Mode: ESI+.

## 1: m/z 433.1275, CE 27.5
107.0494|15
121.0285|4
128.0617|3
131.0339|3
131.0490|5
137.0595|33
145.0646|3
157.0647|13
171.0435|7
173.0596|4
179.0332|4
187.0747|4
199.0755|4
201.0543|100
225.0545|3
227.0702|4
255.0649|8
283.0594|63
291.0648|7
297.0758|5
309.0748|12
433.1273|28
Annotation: Tentative formulas, best first: C25H21O7+ 0.77; C17H25N2O9S+ 0.15. Assuming C25H21O7+: fragment formulas: 309.0748 C18H13O5+, 297.0758 C17H13O5+, 291.0648 C18H11O4+, 283.0594 C16H11O5+, 255.0649 C15H11O4+, 201.0543 C12H9O3+, 199.0755 C13H11O2+, 171.0435 C11H7O2+, 157.0647 C11H9O+, 137.0595 C8H9O2+, 131.0490 C9H7O+, 121.0285 C7H5O2+, 107.0494 C7H7O+. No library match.

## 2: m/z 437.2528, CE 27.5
55.0186|7 = C3H3O+
55.0550|23 = C4H7+
67.0549|100 = C5H7+
79.0547|18 = C6H7+
81.0703|28 = C6H9+
83.0497|9 = C5H7O+
83.0861|11 = C6H11+
91.0546|21 = C7H7+
93.0702|23 = C7H9+
95.0858|11 = C7H11+
105.0701|9 = C8H9+
107.0493|9 = C7H7O+
107.0855|12 = C8H11+
109.1014|52 = C8H13+
117.0698|8 = C9H9+
119.0856|9 = C9H11+
145.1007|7 = C11H13+
163.1113|13 = C11H15O+
165.0546|9 = C9H9O3+
173.1172|11 = C9H17O3+
287.0908|9
437.2523|57 = precursor
Annotation: Tentative composition C24H37O7+.

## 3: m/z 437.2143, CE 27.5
55.0550|4 = C4H7+
67.0548|4 = C5H7+
69.0342|5 = C4H5O+
69.0704|11 = C5H9+
71.0498|4 = C4H7O+
79.0548|4 = C6H7+
81.0704|22 = C6H9+
85.0287|7 = C4H5O2+
93.0703|12 = C7H9+
95.0860|16 = C7H11+
105.0699|13 = C8H9+
107.0857|12 = C8H11+
109.1015|16 = C8H13+
119.0855|13 = C9H11+
123.1167|9 = C9H15+
133.1012|4 = C10H13+
135.1164|11 = C10H15+
147.1165|8 = C11H15+
185.0417|14 = C6H10NaO5+
203.1794|12 = C15H23+
221.1907|10 = C15H25O+
437.2142|100 = precursor
Annotation: Tentative composition C21H34NaO8+.

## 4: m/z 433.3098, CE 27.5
55.0550|50 = C4H7+
59.0499|68 = C3H7O+
67.0550|19 = C5H7+
81.0702|38 = C6H9+
85.0652|100 = C5H9O+
91.0546|56 = C7H7+
93.0702|53 = C7H9+
95.0859|42 = C7H11+
105.0702|65 = C8H9+
107.0859|17 = C8H11+
109.0652|16 = C7H9O+
109.1014|37 = C8H13+
119.0854|98 = C9H11+
121.1013|19 = C9H13+
125.0962|21 = C8H13O+
131.0855|17 = C10H11+
133.1012|39 = C10H13+
137.0961|36 = C9H13O+
142.0777|16 = C11H10+•
145.1012|15 = C11H13+
151.1118|19 = C10H15O+
169.1011|15 = C13H13+
Annotation: Tentative composition C30H41O2+. Class: Prenol lipids.
Possible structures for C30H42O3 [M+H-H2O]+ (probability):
  CC(C=CC=C(C)C=CC1=C(C)CC(O)CC1(C)C)=CC=CC=C(C)C=CC(=O)C(C)(C)O (0.06)
  CC(C=CC=C(C)C=CC12OC1(C)CC(O)CC2(C)C)=CC=CC=C(C)C=CC=C(C)CO (in silico) (0.05)
  none of these (0.89)

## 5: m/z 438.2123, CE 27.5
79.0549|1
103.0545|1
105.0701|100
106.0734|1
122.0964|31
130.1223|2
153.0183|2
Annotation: Low-mass fragments fit 122.0964 C8H12N+, 105.0701 C8H9+. Tentative formulas, best first: C22H32NO8+ 0.86. Top candidate: [M+NH4]+ of C22H28O8. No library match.

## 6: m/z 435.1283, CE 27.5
57.0343|16 = C3H5O+
69.0340|3
71.0497|100 = C4H7O+
73.0289|3
75.0445|4
85.0289|85 = C4H5O2+
107.0493|15 = C7H7O+
111.0446|2
121.0284|2
129.0544|16 = C6H9O3+
135.0439|2
147.0440|2
147.0652|3
149.0231|15 = C8H5O3+
153.0180|21 = C7H5O4+
167.0334|2
195.0280|3
215.0699|13 = C13H11O3+
243.0647|8 = C14H11O4+
271.0597|5 = C15H11O5+
273.0746|2
289.0701|13 = C15H13O6+
Annotation: Likely Engeletin, CC1OC(OC2C(=O)c3c(O)cc(O)cc3OC2c2ccc(O)cc2)C(O)C(O)C1O or a close isomer (C21H22O10, [M+H]+). Class: Flavonoids.
Possible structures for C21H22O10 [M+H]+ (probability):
  Engeletin, CC1OC(OC2C(=O)c3c(O)cc(O)cc3OC2c2ccc(O)cc2)C(O)C(O)C1O (0.33)
  none of these (0.67)

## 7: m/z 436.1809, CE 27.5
55.0187|9 = C3H3O+
57.0343|19 = C3H5O+
61.0291|17 = C2H5O2+
69.0342|26 = C4H5O+
73.0290|100 = C3H5O2+
81.0339|7 = C5H5O+
85.0289|57 = C4H5O2+
97.0287|38 = C5H5O2+
105.0700|15 = C8H9+
115.0390|19 = C5H7O3+
125.0597|82 = C7H9O2+
127.0390|14 = C6H7O3+
133.0495|15 = C5H9O4+
133.0646|24 = C9H9O+
137.0596|54 = C8H9O2+
145.0498|13 = C6H9O4+
161.0596|10 = C10H9O2+
163.0598|7 = C6H11O5+
163.0752|6 = C10H11O2+
165.0908|12 = C10H13O2+
221.0811|7 = C12H13O4+
257.1375|12 = C13H21O5+
Annotation: [M+NH4]+ of C18H26O11; a weak lead is guaiacol-GX, COc1ccccc1OC1OC(COC2OCC(O)C(O)C2O)C(O)C(O)C1O or something close to it. Class: Organooxygen compounds.
Possible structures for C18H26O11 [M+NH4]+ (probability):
  guaiacol-GX, COc1ccccc1OC1OC(COC2OCC(O)C(O)C2O)C(O)C(O)C1O (0.26)
  none of these (0.74)

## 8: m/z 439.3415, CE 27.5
55.0549|14 = C4H7+
67.0549|49 = C5H7+
69.0705|23 = C5H9+
71.0497|13 = C4H7O+
79.0547|13 = C6H7+
81.0704|45 = C6H9+
91.0545|13 = C7H7+
93.0702|20 = C7H9+
95.0859|31 = C7H11+
99.0444|16 = C5H7O2+
105.0700|13 = C8H9+
107.0856|24 = C8H11+
109.1013|22 = C8H13+
119.0855|12 = C9H11+
121.1011|12 = C9H13+
123.0441|60 = C7H7O2+
125.0600|35 = C7H9O2+
133.1011|14 = C10H13+
139.0751|13 = C8H11O2+
141.0544|100 = C7H9O3+
403.3197|54 = C26H43O3+ (loss of 2 H2O)
421.3307|70 = C26H45O4+ (loss of H2O)
Annotation: Likely formula C26H46O5 ([M+H]+, ion C26H47O5+).

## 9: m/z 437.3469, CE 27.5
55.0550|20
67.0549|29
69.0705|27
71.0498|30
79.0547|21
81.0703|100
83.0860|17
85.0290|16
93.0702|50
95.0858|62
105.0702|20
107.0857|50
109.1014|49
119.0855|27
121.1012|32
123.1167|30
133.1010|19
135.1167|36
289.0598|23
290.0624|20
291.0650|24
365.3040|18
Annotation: Tentative formulas, best first: C23H49O7+ 0.69. Top candidate: [M+H]+ of C23H48O7. Assuming C23H49O7+: fragment formulas: 365.3040 C23H41O3+, 135.1167 C10H15+, 133.1010 C10H13+, 123.1167 C9H15+, 121.1012 C9H13+, 119.0855 C9H11+, 109.1014 C8H13+, 107.0857 C8H11+, 105.0702 C8H9+, 95.0858 C7H11+, 93.0702 C7H9+, 85.0290 C4H5O2+, 83.0860 C6H11+, 81.0703 C6H9+, 79.0547 C6H7+, 71.0498 C4H7O+, 69.0705 C5H9+, 67.0549 C5H7+, 55.0550 C4H7+. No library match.

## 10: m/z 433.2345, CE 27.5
55.0550|15 = C4H7+
67.0550|58 = C5H7+
69.0704|15 = C5H9+
79.0547|43 = C6H7+
81.0703|50 = C6H9+
91.0545|23 = C7H7+
93.0702|58 = C7H9+
95.0859|40 = C7H11+
98.9844|100 = H4O4P+
105.0702|23 = C8H9+
107.0861|31 = C8H11+
109.1015|23 = C8H13+
119.0853|18 = C9H11+
121.1009|22 = C9H13+
131.0856|14 = C10H11+
133.1009|16 = C10H13+
135.1167|15 = C10H15+
151.0748|13 = C9H11O2+
155.0098|19 = C3H8O5P+
261.2220|35 = C18H29O+
335.2573|33 = C21H35O3+ (loss of H3PO4)
415.3556|20
Annotation: Likely formula C21H37O7P ([M+H]+, ion C21H38O7P+). Class: Glycerophospholipids.

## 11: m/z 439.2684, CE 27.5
55.0550|15 = C4H7+
67.0549|24 = C5H7+
69.0341|13 = C4H5O+
79.0547|20 = C6H7+
81.0703|37 = C6H9+
83.0496|18 = C5H7O+
85.0288|16 = C4H5O2+
91.0545|13 = C7H7+
93.0701|37 = C7H9+
95.0857|21 = C7H11+
105.0700|30 = C8H9+
107.0857|29 = C8H11+
109.1013|36 = C8H13+
119.0855|45 = C9H11+
121.1012|38 = C9H13+
133.1010|73 = C10H13+
137.0959|41 = C9H13O+
147.1166|13 = C11H15+
151.1114|14 = C10H15O+
175.1478|31 = C13H19+
259.2050|27 = C18H27O+
277.2156|100 = C18H29O2+
Annotation: Tentative composition C24H39O7+.

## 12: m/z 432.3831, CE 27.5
67.0549|9 = C5H7+
69.0704|9 = C5H9+
79.0546|4
81.0704|18 = C6H9+
91.0546|4
93.0702|13 = C7H9+
95.0859|21 = C7H11+
105.0701|10 = C8H9+
107.0861|16 = C8H11+
109.1014|10 = C8H13+
119.0856|8 = C9H11+
121.1013|10 = C9H13+
122.0726|8
123.0806|10 = C8H11O+
133.1011|9 = C10H13+
135.1169|7 = C10H15+
147.1169|6 = C11H15+
150.0674|21 = C9H10O2+•
151.0752|100 = C9H11O2+
152.0820|7
191.1062|15 = C12H15O2+
414.3488|46 = C28H46O2+•
Annotation: Tentative composition C28H50NO2+.

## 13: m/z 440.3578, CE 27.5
55.0550|4 = C4H7+
57.0707|47 = C4H9+
69.0705|4
71.0861|35 = C5H11+
73.0654|8 = C4H9O+
76.0225|2
83.0862|4
85.1018|24 = C6H13+
87.0448|2
89.0601|100 = C4H9O2+
92.0931|2
99.1180|2
105.0698|2
107.0704|3
130.0866|2
133.0857|22 = C6H13O3+
177.1117|11 = C8H17O4+
229.2160|10 = C14H29O2+
283.1742|9 = C12H27O7+
341.9551|2
358.9246|2
423.3308|37 = C22H47O7+ (loss of NH3)
Annotation: [M+NH4]+ of C22H46O7; a weak lead is CCCCCCCCCCOCCOCCOCCOCCOCCOCCO or something close to it. Class: Organooxygen compounds.
Possible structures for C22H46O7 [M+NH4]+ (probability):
  CCCCCCCCCCOCCOCCOCCOCCOCCOCCO (0.63)
  CC(C)CCCCCCCOCCOCCOCCOCCOCCOCCO (0.06)
  none of these (0.31)

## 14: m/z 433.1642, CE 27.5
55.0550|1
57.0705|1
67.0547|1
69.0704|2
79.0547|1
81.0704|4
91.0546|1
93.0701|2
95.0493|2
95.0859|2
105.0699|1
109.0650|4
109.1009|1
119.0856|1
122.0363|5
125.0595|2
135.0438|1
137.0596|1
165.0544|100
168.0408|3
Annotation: Tentative formulas, best first: C26H25O6+ 0.83. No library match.

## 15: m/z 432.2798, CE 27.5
69.0340|1
85.0287|1
87.0444|5 = C4H7O2+
89.0601|100 = C4H9O2+ (piece *CCOCCO)
91.0540|1
97.0284|1
115.0389|1
133.0857|33 = C6H13O3+ (piece *CCOCCOCCO)
145.9076|1
177.1119|14 = C8H17O4+ (piece *CCOCCOCCOCCO)
221.1372|3
235.0963|2
283.1723|1
371.2230|1
415.2523|30 = C18H39O10+ (loss of NH3)
432.2779|1 = precursor
Annotation: [M+NH4]+ of C18H38O10, probably Nonaethylene glycol, OCCOCCOCCOCCOCCOCCOCCOCCOCCO. Class: Organooxygen compounds.
Possible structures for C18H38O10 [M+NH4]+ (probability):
  Nonaethylene glycol, OCCOCCOCCOCCOCCOCCOCCOCCOCCO (0.88)
  none of these (0.12)

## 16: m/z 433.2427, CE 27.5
67.0549|36 = C5H7+
71.0497|64 = C4H7O+
81.0703|54 = C6H9+
85.0288|46 = C4H5O2+
93.0702|56 = C7H9+
95.0493|34 = C6H7O+
95.0857|30 = C7H11+
105.0701|46 = C8H9+
107.0857|100 = C8H11+
109.1013|53 = C8H13+
119.0854|40 = C9H11+
121.1010|24 = C9H13+
125.0958|37 = C8H13O+
133.1011|35 = C10H13+
135.1166|58 = C10H15+
145.1008|26 = C11H13+
147.1166|65 = C11H15+
153.1270|49 = C10H17O+
217.1582|26 = C15H21O+
235.1686|47 = C15H23O2+
253.1789|61 = C15H25O3+
287.0541|95
Annotation: Likely formula C21H36O9 ([M+H]+, ion C21H37O9+).

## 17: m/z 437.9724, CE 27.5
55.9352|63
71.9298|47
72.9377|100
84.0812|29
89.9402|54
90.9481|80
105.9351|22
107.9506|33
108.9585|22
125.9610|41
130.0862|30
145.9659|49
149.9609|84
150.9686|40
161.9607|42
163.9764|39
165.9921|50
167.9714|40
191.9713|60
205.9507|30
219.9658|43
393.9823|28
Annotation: Reads as inorganic or metal-containing ion.

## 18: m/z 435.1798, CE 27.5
72.0450|10
91.0546|10 = C7H7+
105.0700|9 = C8H9+
107.0493|90 = C7H7O+
121.0647|30 = C8H9O+
131.0488|28 = C9H7O+
133.0648|8 = C9H9O+
137.0595|38 = C8H9O2+
139.0754|6 = C8H11O2+
149.0594|8 = C9H9O2+
151.0751|51 = C9H11O2+
161.0598|8 = C10H9O2+
163.0747|8 = C10H11O2+
165.0547|7 = C9H9O3+
205.0857|6 = C12H13O3+
242.0568|53 = C14H10O4+•
255.1008|11 = C16H15O3+
269.1171|10 = C17H17O3+
270.0509|13
285.0750|100 = C16H13O5+
287.1277|11 = C17H19O4+
299.1276|8 = C18H19O4+
Annotation: Tentative composition C26H27O6+.
Possible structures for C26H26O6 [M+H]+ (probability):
  COc1ccc(CCc2ccccc2C(=O)C(=O)c2ccc(OC)c(OC)c2)cc1OC (0.10)
  none of these (0.90)

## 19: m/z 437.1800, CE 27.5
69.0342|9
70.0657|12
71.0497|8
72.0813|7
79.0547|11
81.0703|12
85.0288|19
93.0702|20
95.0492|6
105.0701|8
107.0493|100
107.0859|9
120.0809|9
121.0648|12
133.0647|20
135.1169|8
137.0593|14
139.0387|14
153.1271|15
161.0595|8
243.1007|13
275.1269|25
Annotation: Mass differences fit C6H10O5 to 275.1269. Low-mass fragments fit 135.1169 C10H15+, 121.0648 C8H9O+, 120.0809 C8H10N+, 107.0859 C8H11+, 107.0493 C7H7O+, 105.0701 C8H9+, 95.0492 C6H7O+, 93.0702 C7H9+, 85.0288 C4H5O2+, 81.0703 C6H9+, 79.0547 C6H7+, 72.0813 C4H10N+, 71.0497 C4H7O+, 70.0657 C4H8N+, 69.0342 C4H5O+. No confident formula. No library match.

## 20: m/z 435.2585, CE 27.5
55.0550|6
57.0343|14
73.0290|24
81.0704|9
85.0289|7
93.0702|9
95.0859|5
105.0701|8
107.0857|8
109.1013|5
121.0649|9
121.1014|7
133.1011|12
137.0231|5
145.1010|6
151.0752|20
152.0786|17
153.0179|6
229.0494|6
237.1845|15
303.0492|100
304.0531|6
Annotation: Low-mass fragments fit 145.1010 C11H13+, 133.1011 C10H13+, 121.1014 C9H13+, 121.0649 C8H9O+, 109.1013 C8H13+, 107.0857 C8H11+, 105.0701 C8H9+, 95.0859 C7H11+, 93.0702 C7H9+, 85.0289 C4H5O2+, 81.0704 C6H9+, 73.0290 C3H5O2+, 57.0343 C3H5O+, 55.0550 C4H7+. No confident formula. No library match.

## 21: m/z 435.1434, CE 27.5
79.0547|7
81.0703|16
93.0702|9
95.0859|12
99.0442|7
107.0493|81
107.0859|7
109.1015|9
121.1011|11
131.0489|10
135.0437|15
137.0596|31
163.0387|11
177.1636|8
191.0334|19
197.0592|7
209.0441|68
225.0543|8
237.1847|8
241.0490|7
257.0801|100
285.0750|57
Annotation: Tentative formulas, best first: C25H23O7+ 0.84; C17H27N2O9S+ 0.10. Assuming C25H23O7+: fragments: 285.0750 C16H13O5+, 257.0801 C15H13O4+, 241.0490 C14H9O4+, 225.0543 C14H9O3+, 209.0441 C10H9O5+, 197.0592 C13H9O2+, 191.0334 C10H7O4+, 163.0387 C9H7O3+, 137.0596 C8H9O2+, 135.0437 C8H7O2+, 131.0489 C9H7O+, 121.1011 C9H13+, 109.1015 C8H13+, 107.0859 C8H11+, 107.0493 C7H7O+, 99.0442 C5H7O2+, 95.0859 C7H11+, 93.0702 C7H9+, 81.0703 C6H9+, 79.0547 C6H7+. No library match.

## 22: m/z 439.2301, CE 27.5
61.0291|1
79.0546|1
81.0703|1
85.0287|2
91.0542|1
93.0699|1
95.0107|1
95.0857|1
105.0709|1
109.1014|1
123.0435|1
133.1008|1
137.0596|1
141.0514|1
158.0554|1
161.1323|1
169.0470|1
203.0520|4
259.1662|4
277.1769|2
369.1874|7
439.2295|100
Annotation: Mass differences fit C6H10O5 to 277.1769, C6H12O6 to 259.1662. Low-mass fragments fit 161.1323 C12H17+, 133.1008 C10H13+, 109.1014 C8H13+, 95.0857 C7H11+, 93.0699 C7H9+, 91.0542 C7H7+, 85.0287 C4H5O2+, 81.0703 C6H9+, 79.0546 C6H7+, 61.0291 C2H5O2+. Tentative formulas, best first: C21H36NaO8+ 0.27. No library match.

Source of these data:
Species named by the depositors: Cercis glabra
MS platform: Q Exactive
Data set: Reference metabolome of Cercis glabra, several tissues, redundant spectra removed
